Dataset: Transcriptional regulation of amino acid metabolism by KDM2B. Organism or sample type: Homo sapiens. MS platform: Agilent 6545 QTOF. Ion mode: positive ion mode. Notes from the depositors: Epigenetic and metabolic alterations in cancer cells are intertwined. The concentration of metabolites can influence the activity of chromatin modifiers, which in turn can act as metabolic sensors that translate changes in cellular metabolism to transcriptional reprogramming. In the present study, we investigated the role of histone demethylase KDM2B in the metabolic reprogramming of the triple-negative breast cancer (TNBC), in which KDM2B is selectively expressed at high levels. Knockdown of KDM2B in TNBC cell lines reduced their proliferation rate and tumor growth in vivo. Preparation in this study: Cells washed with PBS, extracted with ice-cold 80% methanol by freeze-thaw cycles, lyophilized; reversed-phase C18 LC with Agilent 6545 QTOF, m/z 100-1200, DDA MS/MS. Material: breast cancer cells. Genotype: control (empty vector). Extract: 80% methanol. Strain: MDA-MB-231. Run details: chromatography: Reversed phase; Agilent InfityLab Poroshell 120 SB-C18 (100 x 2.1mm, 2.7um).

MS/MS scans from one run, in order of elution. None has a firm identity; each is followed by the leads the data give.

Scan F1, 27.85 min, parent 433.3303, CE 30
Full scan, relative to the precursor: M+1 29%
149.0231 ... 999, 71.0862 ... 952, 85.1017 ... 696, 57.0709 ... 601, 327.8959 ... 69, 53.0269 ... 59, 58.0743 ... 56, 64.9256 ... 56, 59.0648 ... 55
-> C27H45O4+; most likely C27H44O4 as [M+H]+. No structure assigned. Class: Benzene and substituted derivatives. Estimated probability 0.92.
Possible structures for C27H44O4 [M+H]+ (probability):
- CC(C)CCCCCCCOC(=O)c1ccccc1C(=O)OCCCCCCC(C)C 0.14
- 2-O-decyl 1-O-nonyl benzene-1,2-dicarboxylate, CCCCCCCCCCOC(=O)c1ccccc1C(=O)OCCCCCCCCC 0.09
- not listed 0.77
Peak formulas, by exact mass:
- m/z 149.0231 C8H5O3+
- m/z 85.1017 C6H13+
- m/z 71.0862 C5H11+
- m/z 57.0709 C4H9+

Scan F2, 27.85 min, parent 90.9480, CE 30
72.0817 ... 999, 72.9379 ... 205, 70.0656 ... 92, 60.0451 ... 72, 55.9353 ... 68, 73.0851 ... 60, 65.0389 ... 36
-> Precursor loses H2O to 72.9379. Formula: undetermined. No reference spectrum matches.

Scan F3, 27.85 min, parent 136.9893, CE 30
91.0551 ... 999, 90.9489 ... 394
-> Reads as inorganic or metal-containing ion. This scan alone may not settle the call. Estimated probability 0.78.

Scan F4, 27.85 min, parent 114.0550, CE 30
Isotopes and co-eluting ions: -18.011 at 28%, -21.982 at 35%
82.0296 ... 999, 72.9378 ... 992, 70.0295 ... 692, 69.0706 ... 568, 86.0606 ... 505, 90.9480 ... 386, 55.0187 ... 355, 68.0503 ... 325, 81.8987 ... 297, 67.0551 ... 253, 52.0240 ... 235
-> Ion formula probably C5H8NO2+. Estimated probability 0.64.
Peak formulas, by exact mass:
- m/z 86.0606 C4H8NO+ (loss of CO)
- m/z 82.0296 C4H4NO+ (loss of CH4O)
- m/z 70.0295 C3H4NO+ (loss of C2H4O)
- m/z 68.0503 C4H6N+ (loss of CH2O2)
- m/z 55.0187 C3H3O+ (loss of C2H5NO)

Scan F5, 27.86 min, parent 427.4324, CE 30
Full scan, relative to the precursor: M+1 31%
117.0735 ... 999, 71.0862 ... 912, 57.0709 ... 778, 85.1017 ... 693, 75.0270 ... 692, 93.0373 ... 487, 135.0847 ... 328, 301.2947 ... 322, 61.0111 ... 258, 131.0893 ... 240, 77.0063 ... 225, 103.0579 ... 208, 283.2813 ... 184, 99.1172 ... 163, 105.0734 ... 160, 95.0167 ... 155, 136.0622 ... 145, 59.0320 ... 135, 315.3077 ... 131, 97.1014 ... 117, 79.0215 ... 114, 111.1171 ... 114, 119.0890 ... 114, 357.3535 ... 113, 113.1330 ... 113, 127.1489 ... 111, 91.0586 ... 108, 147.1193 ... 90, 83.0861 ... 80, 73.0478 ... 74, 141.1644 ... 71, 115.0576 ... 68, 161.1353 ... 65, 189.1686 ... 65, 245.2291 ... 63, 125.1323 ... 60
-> Small ions: 141.1644 C10H21+, 136.0622 C5H6N5+, 127.1489 C9H19+, 125.1323 C9H17+, 113.1330 C8H17+, 111.1171 C8H15+, 99.1172 C7H15+, 97.1014 C7H13+, 85.1017 C6H13+, 83.0861 C6H11+, 71.0862 C5H11+. Formula: undetermined. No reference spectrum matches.

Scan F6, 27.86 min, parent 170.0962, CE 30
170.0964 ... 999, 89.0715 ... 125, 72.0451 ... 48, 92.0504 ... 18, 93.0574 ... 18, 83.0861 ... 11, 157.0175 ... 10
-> Ion formula C12H12N+; adduct and structure open.

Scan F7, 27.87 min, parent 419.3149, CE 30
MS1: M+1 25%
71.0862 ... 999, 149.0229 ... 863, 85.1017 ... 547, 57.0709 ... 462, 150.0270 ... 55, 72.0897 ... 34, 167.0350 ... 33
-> C26H43O4+; most likely C26H42O4 as [M+H]+. No structure assigned. This spectrum alone may not be enough to confirm it. Estimated probability 0.71.
Peak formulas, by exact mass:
- m/z 149.0229 C8H5O3+
- m/z 85.1017 C6H13+
- m/z 71.0862 C5H11+
- m/z 57.0709 C4H9+

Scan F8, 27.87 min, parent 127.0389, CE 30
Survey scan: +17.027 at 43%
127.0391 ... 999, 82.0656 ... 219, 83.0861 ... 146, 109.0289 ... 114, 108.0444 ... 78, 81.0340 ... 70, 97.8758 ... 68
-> Ion formula C6H7O3+; adduct and structure open. This scan alone may not settle the call.

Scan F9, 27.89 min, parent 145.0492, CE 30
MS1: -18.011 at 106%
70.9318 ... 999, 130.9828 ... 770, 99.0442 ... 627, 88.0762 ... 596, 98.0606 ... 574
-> Ion formula C6H9O4+; adduct and structure open. Some main peaks are unassigned, so the spectrum may be mixed.

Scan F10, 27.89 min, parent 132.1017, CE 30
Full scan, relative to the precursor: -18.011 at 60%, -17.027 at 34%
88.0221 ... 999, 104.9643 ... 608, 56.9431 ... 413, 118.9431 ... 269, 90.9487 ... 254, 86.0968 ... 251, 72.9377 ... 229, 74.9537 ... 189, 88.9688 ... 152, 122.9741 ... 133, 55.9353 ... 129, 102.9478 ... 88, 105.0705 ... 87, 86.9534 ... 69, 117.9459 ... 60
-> Ion formula C6H14NO2+; adduct and structure open. Some main peaks are unassigned, so the spectrum may be mixed.

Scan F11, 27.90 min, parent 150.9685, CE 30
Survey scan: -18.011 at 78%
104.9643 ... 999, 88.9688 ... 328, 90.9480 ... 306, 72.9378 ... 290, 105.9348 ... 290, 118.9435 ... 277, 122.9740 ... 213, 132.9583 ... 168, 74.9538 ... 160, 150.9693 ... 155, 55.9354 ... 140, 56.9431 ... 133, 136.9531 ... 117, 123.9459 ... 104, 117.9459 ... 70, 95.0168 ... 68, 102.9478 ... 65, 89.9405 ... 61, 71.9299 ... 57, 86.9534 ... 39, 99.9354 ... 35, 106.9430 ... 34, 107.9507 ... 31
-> Reads as inorganic or metal-containing ion. Estimated probability 0.80.

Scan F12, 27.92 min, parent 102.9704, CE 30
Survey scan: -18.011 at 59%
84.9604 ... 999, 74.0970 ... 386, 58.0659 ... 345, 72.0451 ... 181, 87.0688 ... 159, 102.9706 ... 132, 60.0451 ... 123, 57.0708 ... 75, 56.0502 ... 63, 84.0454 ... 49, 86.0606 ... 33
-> Precursor loses H2O to 84.9604. Formula: undetermined. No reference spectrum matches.

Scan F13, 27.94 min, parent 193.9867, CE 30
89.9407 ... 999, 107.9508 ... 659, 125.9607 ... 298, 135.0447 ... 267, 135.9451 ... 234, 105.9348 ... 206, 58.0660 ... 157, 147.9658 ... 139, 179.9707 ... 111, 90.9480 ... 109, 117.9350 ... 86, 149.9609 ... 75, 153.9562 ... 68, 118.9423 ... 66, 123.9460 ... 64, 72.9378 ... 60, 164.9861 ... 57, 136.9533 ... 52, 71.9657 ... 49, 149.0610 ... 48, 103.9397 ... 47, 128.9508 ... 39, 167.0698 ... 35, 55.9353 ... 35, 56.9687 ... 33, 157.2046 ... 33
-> Reads as inorganic or metal-containing ion. Estimated probability 0.80.

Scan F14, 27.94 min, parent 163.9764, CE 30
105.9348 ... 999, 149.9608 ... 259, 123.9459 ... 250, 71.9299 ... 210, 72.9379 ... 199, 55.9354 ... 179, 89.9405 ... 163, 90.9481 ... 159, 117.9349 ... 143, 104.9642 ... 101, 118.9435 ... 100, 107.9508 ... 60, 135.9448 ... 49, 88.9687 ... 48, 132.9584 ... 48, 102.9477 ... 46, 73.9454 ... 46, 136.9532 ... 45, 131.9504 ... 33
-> Reads as inorganic or metal-containing ion. Estimated probability 0.80.

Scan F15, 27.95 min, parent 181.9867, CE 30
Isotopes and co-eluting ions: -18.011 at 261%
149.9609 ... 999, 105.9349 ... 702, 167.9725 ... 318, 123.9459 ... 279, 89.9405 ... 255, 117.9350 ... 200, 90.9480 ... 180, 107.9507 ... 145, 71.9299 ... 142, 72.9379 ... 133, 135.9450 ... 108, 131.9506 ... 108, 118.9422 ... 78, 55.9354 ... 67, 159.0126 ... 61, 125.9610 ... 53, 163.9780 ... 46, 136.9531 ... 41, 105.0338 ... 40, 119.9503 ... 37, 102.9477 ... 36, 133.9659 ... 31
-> Reads as inorganic or metal-containing ion. Estimated probability 0.80.

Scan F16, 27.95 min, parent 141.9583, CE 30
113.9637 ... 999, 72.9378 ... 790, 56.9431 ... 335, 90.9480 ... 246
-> Reads as inorganic or metal-containing ion. Estimated probability 0.80.
